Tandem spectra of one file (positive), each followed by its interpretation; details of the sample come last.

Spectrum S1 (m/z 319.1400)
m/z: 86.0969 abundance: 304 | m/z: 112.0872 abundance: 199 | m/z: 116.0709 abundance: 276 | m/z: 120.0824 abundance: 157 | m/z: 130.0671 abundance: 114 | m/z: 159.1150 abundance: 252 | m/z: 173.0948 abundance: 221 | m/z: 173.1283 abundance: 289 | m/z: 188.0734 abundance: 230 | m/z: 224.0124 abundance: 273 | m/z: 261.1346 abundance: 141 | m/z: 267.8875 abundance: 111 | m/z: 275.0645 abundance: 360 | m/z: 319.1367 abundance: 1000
Low-mass fragments fit 116.0709 C5H10NO2+, 86.0969 C5H12N+. Possible markers: 86.0969 (leucine or isoleucine immonium). No formula scored well. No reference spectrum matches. RT = 98 s

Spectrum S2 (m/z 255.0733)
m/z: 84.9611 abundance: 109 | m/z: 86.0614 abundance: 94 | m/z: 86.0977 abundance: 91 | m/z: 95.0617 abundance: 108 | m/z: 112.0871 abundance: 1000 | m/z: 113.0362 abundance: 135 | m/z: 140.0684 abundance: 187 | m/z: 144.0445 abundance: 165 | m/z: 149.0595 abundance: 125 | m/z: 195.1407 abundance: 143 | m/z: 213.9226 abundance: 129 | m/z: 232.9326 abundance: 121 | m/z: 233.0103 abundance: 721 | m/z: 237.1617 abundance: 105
No formula scored well. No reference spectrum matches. RT = 100 s

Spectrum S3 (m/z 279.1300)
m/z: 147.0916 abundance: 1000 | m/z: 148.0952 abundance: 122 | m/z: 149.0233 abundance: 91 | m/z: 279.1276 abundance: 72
Candidate ion formulas, none certain: C9H19N4O6+ 0.30. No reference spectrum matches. RT = 101 s

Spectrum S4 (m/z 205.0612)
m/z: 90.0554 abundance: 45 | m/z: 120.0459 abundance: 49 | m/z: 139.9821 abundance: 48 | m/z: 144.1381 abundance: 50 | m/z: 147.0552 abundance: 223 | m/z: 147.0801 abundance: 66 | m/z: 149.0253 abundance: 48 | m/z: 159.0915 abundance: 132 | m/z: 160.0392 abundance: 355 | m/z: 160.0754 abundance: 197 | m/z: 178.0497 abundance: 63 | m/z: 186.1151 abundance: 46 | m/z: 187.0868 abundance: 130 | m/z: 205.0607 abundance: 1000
Precursor loses HCN to 178.0497, CH3NO to 160.0392. No formula scored well. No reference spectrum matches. RT = 101 s

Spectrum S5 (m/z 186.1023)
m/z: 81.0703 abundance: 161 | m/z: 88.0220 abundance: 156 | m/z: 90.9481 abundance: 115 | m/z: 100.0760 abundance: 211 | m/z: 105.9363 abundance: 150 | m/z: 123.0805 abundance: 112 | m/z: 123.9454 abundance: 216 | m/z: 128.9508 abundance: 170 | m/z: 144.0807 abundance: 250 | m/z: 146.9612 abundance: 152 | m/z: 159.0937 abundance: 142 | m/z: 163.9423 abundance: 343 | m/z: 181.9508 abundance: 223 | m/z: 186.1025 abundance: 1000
Low-mass fragments fit 144.0807 C10H10N+, 81.0703 C6H9+. No formula scored well. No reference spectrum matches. RT = 101 s

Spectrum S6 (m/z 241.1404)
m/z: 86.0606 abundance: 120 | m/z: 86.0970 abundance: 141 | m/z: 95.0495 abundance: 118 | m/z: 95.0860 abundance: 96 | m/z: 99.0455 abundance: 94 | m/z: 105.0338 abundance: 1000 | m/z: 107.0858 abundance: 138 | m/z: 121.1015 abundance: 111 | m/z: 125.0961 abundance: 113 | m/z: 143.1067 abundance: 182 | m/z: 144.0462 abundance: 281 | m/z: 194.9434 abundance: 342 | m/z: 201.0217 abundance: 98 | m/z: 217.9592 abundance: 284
No formula scored well. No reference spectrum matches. RT = 102 s

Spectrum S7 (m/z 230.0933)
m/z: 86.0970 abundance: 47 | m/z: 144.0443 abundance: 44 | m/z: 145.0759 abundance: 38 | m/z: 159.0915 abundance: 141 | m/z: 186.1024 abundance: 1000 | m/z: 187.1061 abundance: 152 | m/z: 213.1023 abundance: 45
Low-mass fragments fit 159.0915 C10H11N2+. Candidate ion formulas, none certain: C12H12N3O2+ 0.12. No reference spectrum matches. RT = 102 s

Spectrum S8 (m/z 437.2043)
m/z: 86.0976 abundance: 47 ann: C5H12N+ | m/z: 116.0722 abundance: 323 | m/z: 136.0770 abundance: 35 | m/z: 140.0699 abundance: 69 | m/z: 195.0763 abundance: 578 ann: C9H11N2O3+ | m/z: 196.0805 abundance: 77 | m/z: 223.0507 abundance: 46 ann: C13H7N2O2+ | m/z: 223.0712 abundance: 1000 ann: C10H11N2O4+ | m/z: 224.0747 abundance: 122 | m/z: 294.1446 abundance: 160 ann: C14H20N3O4+ | m/z: 322.1391 abundance: 179 ann: C15H20N3O5+ | m/z: 323.1473 abundance: 39
Ion formula probably C20H29N4O7+. RT = 102 s

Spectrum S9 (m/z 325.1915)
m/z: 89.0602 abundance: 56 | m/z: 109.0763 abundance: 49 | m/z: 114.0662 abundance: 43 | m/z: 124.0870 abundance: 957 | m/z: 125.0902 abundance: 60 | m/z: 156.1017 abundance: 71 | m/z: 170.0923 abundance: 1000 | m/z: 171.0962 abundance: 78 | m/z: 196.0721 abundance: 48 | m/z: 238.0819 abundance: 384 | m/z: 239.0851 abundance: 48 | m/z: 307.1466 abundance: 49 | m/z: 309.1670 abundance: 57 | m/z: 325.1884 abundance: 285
Low-mass fragments fit 89.0602 C4H9O2+. No formula scored well. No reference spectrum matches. RT = 103 s

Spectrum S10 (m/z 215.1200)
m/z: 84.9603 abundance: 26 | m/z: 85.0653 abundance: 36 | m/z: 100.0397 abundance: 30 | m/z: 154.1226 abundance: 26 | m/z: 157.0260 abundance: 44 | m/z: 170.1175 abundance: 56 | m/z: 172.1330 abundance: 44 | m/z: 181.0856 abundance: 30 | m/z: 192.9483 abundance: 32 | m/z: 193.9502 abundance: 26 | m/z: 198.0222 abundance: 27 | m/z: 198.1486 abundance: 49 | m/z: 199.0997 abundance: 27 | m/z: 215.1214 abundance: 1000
No formula scored well. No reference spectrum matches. RT = 103 s

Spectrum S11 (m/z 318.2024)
m/z: 86.0969 abundance: 283 ann: C5H12N+ | m/z: 87.0559 abundance: 102 ann: C3H7N2O+ | m/z: 114.0916 abundance: 90 ann: C6H12NO+ | m/z: 116.0707 abundance: 90 ann: C5H10NO2+ | m/z: 120.0810 abundance: 107 ann: C8H10N+ | m/z: 159.1127 abundance: 1000 | m/z: 160.1165 abundance: 86 | m/z: 173.0949 abundance: 66 | m/z: 173.1283 abundance: 469 ann: C8H17N2O2+ | m/z: 187.1077 abundance: 276 ann: C8H15N2O3+ | m/z: 188.0736 abundance: 68 | m/z: 201.1237 abundance: 128 ann: C9H17N2O3+ | m/z: 217.1339 abundance: 82 ann: C13H17N2O+ | m/z: 245.1286 abundance: 92
[M+H]+ of C14H27N3O5; a weak lead is Ser-Val-Leu, CC(C)CC(NC(=O)C(NC(=O)C(N)CO)C(C)C)C(=O)O or something close to it. Likely class: Carboxylic acids and derivatives. RT = 104 s.
Structure candidates for C14H27N3O5 [M+H]+, most likely first: 0.20 Ser-Val-Ile, CCC(C)C(NC(=O)C(NC(=O)C(N)CO)C(C)C)C(=O)O; 0.15 Ser-Val-Leu, CC(C)CC(NC(=O)C(NC(=O)C(N)CO)C(C)C)C(=O)O; 0.07 Ser-Leu-Val, CC(C)CC(NC(=O)C(N)CO)C(=O)NC(C(=O)O)C(C)C; 0.58 other

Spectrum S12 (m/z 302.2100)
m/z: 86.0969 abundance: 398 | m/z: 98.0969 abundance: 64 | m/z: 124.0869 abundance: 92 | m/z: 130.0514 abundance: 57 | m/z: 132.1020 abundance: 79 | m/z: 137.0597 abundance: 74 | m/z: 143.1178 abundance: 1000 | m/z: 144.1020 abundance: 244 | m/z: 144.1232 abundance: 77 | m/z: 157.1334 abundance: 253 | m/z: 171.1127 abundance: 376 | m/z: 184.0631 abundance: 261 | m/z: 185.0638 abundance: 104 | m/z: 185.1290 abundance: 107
Low-mass fragments fit 98.0969 C6H12N+, 86.0969 C5H12N+. Possible markers: 86.0969 (leucine or isoleucine immonium). No formula scored well. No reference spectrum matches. RT = 104 s

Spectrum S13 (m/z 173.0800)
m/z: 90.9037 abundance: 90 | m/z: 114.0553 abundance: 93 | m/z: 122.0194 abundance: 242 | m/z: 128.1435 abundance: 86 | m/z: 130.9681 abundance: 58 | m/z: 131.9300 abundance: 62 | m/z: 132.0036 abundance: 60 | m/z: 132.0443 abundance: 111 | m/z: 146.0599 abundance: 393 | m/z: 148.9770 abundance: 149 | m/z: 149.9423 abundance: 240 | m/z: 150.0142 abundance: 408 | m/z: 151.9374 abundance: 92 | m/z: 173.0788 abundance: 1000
Low-mass fragments fit 114.0553 C5H8NO2+. No formula scored well. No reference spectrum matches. RT = 104 s

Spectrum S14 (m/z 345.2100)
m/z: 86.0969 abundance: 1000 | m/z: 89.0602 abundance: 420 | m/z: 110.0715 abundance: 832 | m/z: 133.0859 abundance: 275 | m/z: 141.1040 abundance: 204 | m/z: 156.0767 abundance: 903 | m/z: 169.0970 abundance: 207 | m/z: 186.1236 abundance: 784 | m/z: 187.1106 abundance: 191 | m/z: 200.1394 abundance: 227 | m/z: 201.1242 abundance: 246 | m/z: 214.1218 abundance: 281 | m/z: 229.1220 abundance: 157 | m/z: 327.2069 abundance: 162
Low-mass fragments fit 89.0602 C4H9O2+, 86.0969 C5H12N+. Possible markers: 89.0602 (polyethylene glycol unit), 86.0969 (leucine or isoleucine immonium). No formula scored well. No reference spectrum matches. RT = 105 s

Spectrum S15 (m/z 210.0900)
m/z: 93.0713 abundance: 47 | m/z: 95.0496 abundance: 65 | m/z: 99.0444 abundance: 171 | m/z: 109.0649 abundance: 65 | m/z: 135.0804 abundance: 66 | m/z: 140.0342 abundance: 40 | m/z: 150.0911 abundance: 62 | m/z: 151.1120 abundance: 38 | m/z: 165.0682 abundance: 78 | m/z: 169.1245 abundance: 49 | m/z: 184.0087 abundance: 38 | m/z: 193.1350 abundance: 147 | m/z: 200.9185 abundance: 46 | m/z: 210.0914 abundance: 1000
Precursor loses CH3NO to 165.0682. No formula scored well. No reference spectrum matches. RT = 105 s

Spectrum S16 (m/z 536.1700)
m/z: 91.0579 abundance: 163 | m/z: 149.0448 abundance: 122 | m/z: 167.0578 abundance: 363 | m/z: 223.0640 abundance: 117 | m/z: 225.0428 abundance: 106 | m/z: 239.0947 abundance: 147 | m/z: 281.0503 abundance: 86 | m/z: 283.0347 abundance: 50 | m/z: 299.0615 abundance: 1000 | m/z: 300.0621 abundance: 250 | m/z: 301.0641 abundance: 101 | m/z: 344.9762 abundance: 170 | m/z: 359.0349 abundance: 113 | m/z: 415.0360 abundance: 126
Likely siloxane background ion. RT = 106 s

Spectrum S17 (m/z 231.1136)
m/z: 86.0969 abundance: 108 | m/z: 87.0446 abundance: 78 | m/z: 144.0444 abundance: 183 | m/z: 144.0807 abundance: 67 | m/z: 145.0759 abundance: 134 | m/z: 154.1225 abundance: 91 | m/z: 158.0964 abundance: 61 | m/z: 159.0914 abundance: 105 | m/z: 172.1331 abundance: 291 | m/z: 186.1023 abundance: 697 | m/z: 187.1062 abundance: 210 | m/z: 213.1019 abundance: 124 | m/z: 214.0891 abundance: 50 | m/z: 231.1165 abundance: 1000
Low-mass fragments fit 159.0914 C10H11N2+, 158.0964 C11H12N+, 145.0759 C9H9N2+, 144.0807 C10H10N+, 87.0446 C4H7O2+. Possible markers: 159.0914 (tryptophan immonium). No formula scored well. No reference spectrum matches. RT = 106 s

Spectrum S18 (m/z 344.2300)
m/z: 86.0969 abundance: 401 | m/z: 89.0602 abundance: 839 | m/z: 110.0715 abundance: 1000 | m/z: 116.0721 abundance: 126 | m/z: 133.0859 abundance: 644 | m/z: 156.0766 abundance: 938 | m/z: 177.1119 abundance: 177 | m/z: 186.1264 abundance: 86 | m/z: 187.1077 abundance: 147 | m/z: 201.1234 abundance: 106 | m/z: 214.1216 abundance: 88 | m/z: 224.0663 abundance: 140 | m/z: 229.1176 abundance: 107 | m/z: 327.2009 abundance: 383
Ion formula probably C14H34NO8+. A better scan would help confirm this. RT = 107 s

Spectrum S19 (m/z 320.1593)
m/z: 86.0969 abundance: 348 ann: C5H12N+ | m/z: 116.0709 abundance: 394 ann: C5H10NO2+ | m/z: 120.0810 abundance: 840 ann: C8H10N+ | m/z: 127.0881 abundance: 302 | m/z: 143.1194 abundance: 176 | m/z: 155.0831 abundance: 215 | m/z: 173.0947 abundance: 212 ann: C10H11N3+• | m/z: 217.1333 abundance: 1000 ann: C13H17N2O+ | m/z: 218.1402 abundance: 195 | m/z: 223.1082 abundance: 448 ann: C11H15N2O3+ (C5H7NO lost) | m/z: 245.1278 abundance: 343 ann: C14H17N2O2+ (C2H5NO2 lost) | m/z: 302.0272 abundance: 281 | m/z: 304.0237 abundance: 166 | m/z: 320.1552 abundance: 366
Ion formula probably C16H22N3O4+. RT = 108 s.
Structure candidates for C16H21N3O4 [M+H]+, most likely first: 0.14 Phe-Pro-Gly, NC(Cc1ccccc1)C(=O)N1CCCC1C(=O)NCC(=O)O; 0.05 Phe-Gly-Pro, NC(Cc1ccccc1)C(=O)NCC(=O)N1CCCC1C(=O)O; 0.05 Pro-Phe-Gly, O=C(O)CNC(=O)C(Cc1ccccc1)NC(=O)C1CCCN1; 0.76 other

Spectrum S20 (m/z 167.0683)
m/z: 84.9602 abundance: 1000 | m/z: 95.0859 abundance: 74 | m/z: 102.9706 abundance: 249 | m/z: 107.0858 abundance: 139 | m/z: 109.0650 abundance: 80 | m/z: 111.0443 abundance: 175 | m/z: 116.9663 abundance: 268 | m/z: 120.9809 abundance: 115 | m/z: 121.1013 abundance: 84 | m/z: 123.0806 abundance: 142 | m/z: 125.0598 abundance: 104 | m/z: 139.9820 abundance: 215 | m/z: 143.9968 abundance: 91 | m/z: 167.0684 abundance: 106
Ion formula probably C7H12NaO3+. Some main peaks are unassigned, so the spectrum may be mixed. RT = 108 s

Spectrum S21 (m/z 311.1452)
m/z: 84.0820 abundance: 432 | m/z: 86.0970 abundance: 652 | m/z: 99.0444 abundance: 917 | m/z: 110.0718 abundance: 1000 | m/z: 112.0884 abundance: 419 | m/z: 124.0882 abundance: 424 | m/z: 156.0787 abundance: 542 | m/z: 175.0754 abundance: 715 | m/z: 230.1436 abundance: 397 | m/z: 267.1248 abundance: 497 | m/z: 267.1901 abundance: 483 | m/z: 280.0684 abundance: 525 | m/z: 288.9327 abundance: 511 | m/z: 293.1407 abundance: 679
Possibly a dimer of the ion at 156.0787. Low-mass fragments fit 86.0970 C5H12N+, 84.0820 C5H10N+. Possible markers: 86.0970 (leucine or isoleucine immonium), 84.0820 (lysine or pipecolate immonium). No formula scored well. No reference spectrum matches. RT = 108 s

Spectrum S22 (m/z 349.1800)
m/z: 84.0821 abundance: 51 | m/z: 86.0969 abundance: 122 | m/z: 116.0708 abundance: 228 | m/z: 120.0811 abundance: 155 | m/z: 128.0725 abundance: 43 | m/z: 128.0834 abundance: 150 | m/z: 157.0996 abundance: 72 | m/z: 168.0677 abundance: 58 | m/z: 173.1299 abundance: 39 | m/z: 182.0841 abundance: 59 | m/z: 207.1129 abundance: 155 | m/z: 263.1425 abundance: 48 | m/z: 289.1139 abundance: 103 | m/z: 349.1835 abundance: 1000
Low-mass fragments fit 120.0811 C8H10N+, 116.0708 C5H10NO2+, 86.0969 C5H12N+, 84.0821 C5H10N+. Possible markers: 120.0811 (phenylalanine immonium), 86.0969 (leucine or isoleucine immonium), 84.0821 (lysine or pipecolate immonium). No formula scored well. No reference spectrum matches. RT = 110 s

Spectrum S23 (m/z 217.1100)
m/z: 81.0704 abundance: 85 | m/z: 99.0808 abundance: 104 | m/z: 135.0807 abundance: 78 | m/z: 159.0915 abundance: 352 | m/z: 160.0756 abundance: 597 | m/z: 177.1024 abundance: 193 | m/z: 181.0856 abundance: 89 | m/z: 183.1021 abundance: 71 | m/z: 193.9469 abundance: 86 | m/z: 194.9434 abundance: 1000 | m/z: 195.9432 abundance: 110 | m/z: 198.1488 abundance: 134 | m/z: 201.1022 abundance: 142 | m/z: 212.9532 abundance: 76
Low-mass fragments fit 159.0915 C10H11N2+, 81.0704 C6H9+. Possible markers: 159.0915 (tryptophan immonium). No formula scored well. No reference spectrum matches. RT = 110 s

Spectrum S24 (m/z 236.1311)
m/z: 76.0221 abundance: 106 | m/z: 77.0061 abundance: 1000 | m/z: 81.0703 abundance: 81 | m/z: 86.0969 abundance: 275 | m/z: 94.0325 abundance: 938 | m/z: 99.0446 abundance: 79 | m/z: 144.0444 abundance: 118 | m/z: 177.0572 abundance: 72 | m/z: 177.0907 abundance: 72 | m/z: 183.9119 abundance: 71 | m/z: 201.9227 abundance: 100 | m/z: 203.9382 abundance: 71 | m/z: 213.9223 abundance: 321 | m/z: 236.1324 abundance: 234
Low-mass fragments fit 86.0969 C5H12N+. Possible markers: 86.0969 (leucine or isoleucine immonium). No formula scored well. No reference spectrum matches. RT = 112 s

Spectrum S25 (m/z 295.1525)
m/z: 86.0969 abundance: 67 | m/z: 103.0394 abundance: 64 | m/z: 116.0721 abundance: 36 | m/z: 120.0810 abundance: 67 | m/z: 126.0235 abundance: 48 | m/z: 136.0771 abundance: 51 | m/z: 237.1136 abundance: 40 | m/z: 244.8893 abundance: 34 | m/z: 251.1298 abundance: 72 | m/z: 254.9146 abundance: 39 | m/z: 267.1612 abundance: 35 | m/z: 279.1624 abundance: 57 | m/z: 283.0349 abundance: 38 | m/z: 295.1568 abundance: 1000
Low-mass fragments fit 136.0771 C8H10NO+, 120.0810 C8H10N+, 103.0394 C4H7O3+, 86.0969 C5H12N+. Possible markers: 136.0771 (tyrosine immonium), 120.0810 (phenylalanine immonium), 86.0969 (leucine or isoleucine immonium). No formula scored well. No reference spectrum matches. RT = 113 s

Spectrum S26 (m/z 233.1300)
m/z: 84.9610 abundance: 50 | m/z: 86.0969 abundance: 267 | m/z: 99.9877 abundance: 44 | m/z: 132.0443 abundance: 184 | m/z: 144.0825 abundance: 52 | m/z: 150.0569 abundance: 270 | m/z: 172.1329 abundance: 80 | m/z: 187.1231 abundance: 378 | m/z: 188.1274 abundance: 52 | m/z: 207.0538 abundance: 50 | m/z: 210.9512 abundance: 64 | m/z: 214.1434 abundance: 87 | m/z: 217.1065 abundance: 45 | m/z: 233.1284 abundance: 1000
Low-mass fragments fit 86.0969 C5H12N+. Possible markers: 86.0969 (leucine or isoleucine immonium). No formula scored well. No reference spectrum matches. RT = 114 s

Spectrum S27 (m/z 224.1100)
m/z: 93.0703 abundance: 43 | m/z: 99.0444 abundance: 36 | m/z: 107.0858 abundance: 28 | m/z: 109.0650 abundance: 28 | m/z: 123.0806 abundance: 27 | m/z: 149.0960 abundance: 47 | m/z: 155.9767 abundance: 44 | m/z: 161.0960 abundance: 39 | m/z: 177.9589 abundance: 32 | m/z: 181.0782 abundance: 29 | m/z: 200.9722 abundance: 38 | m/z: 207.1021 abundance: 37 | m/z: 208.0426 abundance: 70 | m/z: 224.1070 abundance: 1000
Low-mass fragments fit 107.0858 C8H11+, 93.0703 C7H9+. No formula scored well. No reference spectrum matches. RT = 114 s

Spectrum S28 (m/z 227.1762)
m/z: 81.0705 abundance: 43 ann: C6H9+ | m/z: 86.0969 abundance: 127 ann: C5H12N+ | m/z: 93.0703 abundance: 62 ann: C7H9+ | m/z: 95.0859 abundance: 50 ann: C7H11+ | m/z: 140.0466 abundance: 96 | m/z: 143.1196 abundance: 42 | m/z: 155.0701 abundance: 184 | m/z: 181.0494 abundance: 220 | m/z: 181.1696 abundance: 103 ann: C11H21N2+ (CH2O2 lost) | m/z: 182.1538 abundance: 92 ann: C11H20NO+ (CH3NO lost) | m/z: 184.1329 abundance: 106 ann: C10H18NO2+ (C2H5N lost) | m/z: 209.0809 abundance: 60 | m/z: 210.1485 abundance: 186 ann: C12H20NO2+ (NH3 lost) | m/z: 227.1751 abundance: 1000 ann: C12H23N2O2+ (precursor)
Ion formula probably C12H23N2O2+. Another ion of the same compound would help confirm this. RT = 116 s

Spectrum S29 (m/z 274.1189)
m/z: 81.0704 abundance: 34 | m/z: 86.0968 abundance: 64 | m/z: 88.0399 abundance: 38 | m/z: 116.0721 abundance: 53 | m/z: 120.0822 abundance: 30 | m/z: 144.0442 abundance: 33 | m/z: 171.0915 abundance: 105 ann: C11H11N2+ | m/z: 199.0864 abundance: 1000 ann: C12H11N2O+ (C2H5NO2 lost) | m/z: 200.0898 abundance: 175 | m/z: 215.0447 abundance: 94 ann: C11H7N2O3+ (C3H9N lost) | m/z: 274.1190 abundance: 165 ann: C14H16N3O3+ (precursor)
Ion formula probably C14H16N3O3+. RT = 116 s

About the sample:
Organism listed for the study: Homo sapiens
Instrument: Q Exactive
Preparation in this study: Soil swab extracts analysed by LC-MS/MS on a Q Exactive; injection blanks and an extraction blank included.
Health: post rupture
Material: soil beneath corpse left hip
Setting: pine forest
Treatment: corpse decomposition
Time: 10 days since placement
Study: Soil from Forensics Body Decomposition Project
Tags: Corpse, Swab, Decomposition
